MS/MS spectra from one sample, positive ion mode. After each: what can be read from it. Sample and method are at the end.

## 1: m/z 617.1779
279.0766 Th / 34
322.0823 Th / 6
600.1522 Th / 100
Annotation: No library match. Tentative formulas, best first: C20H33N4O18+, score 0.74. Assuming C20H33N4O18+: fragment formulas: 600.1522 C20H30N3O18+, 322.0823 C17H12N3O4+, 279.0766 C16H11N2O3+. Neutral losses: NH3 to 600.1522. Retention time: 2.4 min.

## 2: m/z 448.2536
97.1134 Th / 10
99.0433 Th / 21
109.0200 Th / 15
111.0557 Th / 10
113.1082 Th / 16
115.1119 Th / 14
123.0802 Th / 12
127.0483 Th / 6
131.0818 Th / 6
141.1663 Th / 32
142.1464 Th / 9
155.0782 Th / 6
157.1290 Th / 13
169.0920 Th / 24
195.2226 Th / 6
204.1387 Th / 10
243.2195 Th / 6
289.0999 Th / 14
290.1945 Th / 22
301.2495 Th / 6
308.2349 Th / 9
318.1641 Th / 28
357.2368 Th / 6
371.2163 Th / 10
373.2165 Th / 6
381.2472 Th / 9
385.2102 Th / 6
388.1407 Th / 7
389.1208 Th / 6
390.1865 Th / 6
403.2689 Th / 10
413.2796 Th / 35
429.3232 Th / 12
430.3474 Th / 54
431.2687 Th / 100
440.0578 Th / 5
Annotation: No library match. Formula: undetermined. Low-mass fragments fit 131.0818 C5H11N2O2+, 123.0802 C8H11O+, 115.1119 C7H15O+, 111.0557 C5H7N2O+. Retention time: 13.9 min.

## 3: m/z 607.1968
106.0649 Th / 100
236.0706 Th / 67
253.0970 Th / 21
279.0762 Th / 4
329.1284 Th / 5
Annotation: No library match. Tentative formulas, best first: C24H35N2O16+, score 0.64. Assuming C24H35N2O16+: fragments: 329.1284 C21H17N2O2+, 279.0762 C16H11N2O3+, 253.0970 C15H13N2O2+, 236.0706 C15H10NO2+, 106.0649 C7H8N+. Retention time: 4.1 min.

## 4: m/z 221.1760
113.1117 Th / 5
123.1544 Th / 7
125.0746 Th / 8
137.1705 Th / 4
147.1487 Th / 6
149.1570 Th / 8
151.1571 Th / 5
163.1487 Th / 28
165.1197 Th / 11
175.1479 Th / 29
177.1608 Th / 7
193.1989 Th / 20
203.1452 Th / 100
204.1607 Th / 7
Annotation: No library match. Formula: undetermined. Retention time: 3.0 min.

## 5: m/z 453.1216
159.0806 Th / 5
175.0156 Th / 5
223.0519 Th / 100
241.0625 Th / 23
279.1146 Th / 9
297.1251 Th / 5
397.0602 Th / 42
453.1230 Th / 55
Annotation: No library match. Tentative formulas, best first: C21H27O7P2+, score 0.30. Neutral losses: C4H8 to 397.0602. Retention time: 12.3 min.

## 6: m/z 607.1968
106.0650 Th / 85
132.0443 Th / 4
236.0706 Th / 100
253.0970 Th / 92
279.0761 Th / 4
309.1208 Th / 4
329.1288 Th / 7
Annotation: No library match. Tentative formulas, best first: C24H35N2O16+, score 0.60. Assuming C24H35N2O16+: fragments: 329.1288 C21H17N2O2+, 279.0761 C16H11N2O3+, 253.0970 C15H13N2O2+, 236.0706 C15H10NO2+, 132.0443 C8H6NO+, 106.0650 C7H8N+. Retention time: 3.7 min.

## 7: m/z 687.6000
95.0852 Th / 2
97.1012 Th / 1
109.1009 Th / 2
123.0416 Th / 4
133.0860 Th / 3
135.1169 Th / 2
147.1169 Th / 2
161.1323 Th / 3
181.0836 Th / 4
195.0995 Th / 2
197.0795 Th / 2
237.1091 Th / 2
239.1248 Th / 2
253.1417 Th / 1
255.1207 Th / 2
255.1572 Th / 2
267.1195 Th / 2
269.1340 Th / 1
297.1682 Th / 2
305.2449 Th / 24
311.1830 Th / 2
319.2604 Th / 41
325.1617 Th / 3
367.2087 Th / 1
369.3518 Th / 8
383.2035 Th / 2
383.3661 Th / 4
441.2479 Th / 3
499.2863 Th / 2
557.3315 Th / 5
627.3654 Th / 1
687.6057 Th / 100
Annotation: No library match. Formula: undetermined. Low-mass fragments fit 161.1323 C12H17+, 135.1169 C10H15+, 133.0860 C6H13O3+, 95.0852 C7H11+. Retention time: 29.8 min.

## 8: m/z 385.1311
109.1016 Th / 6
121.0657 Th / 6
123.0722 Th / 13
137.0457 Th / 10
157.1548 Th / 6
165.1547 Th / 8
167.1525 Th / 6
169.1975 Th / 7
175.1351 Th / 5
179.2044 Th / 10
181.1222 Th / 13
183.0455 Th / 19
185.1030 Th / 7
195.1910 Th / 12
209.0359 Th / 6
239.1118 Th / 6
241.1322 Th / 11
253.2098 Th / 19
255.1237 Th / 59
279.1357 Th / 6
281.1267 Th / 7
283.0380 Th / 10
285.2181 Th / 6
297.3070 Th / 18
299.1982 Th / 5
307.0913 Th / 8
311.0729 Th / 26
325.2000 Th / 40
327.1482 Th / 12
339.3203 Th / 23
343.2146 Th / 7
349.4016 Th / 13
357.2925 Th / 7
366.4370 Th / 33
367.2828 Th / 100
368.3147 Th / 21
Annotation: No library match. Formula: undetermined. Low-mass fragments fit 137.0457 C5H5N4O+, 109.1016 C8H13+. Retention time: 5.0 min.

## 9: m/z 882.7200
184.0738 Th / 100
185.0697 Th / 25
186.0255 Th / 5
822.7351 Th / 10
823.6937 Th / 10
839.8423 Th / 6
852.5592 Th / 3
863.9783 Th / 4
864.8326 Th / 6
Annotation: Tentatively the lipid PC O-44:4 (C52H98NO7P, [M+H]+). The selected precursor is its M+2 isotope peak. Retention time: 24.4 min.

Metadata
Sample origin: Homo sapiens
MS platform: LTQ Velos ETD
Method: LC-MS/MS lipidomics, positive mode
Material: blood plasma
Data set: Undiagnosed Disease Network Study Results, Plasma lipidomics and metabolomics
